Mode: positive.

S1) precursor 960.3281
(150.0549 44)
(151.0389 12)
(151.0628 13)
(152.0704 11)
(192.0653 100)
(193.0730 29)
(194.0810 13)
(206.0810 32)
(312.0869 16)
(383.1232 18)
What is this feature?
Small ions: 152.0704 C8H10NO2+. Formula: undetermined. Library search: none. Elutes at 250 s.

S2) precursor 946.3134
(150.0549 51) <C8H8NO2+>
(151.0389 12) <C8H7O3+>
(151.0626 20) <C8H9NO2+•>
(192.0653 100) <C10H10NO3+>
(193.0732 41) <C10H11NO3+•>
(204.0655 10) <C11H10NO3+>
(206.0810 20) <C11H12NO3+>
(312.0861 12) <C17H14NO5+>
(369.1078 10)
(383.1228 10)
Identity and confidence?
Ion formula probably C48H52NO19+. Elutes at 253 s.
Ranked candidates for C48H51NO19 [M+H]+: CC(=O)OCC12C(OC(C)=O)C(OC(C)=O)C3C(OC(=O)c4ccccc4)C14OC3(C)COC(=O)c1cnccc1C(C)C(C)(O)C(=O)OC(C(OC(=O)c1ccccc1)C2OC(C)=O)C4(C)O (21%) | not listed (79%)

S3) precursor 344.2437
(70.0655 5)
(100.1120 9)
(158.1538 91) <C9H20NO+>
(198.1485 61) <C11H20NO2+>
(204.1228 5) <C9H18NO4+>
(205.1221 8)
(216.1594 100) <C11H22NO3+>
(223.1328 11)
(309.2057 8) <C18H29O4+ (H2O + NH3 lost)>
(326.2680 6)
Annotation?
Ion formula probably C18H34NO5+. A better scan would help confirm this. Elutes at 257 s.

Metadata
Source given for the study: environmental samples
Acquired on: Q Exactive
Sample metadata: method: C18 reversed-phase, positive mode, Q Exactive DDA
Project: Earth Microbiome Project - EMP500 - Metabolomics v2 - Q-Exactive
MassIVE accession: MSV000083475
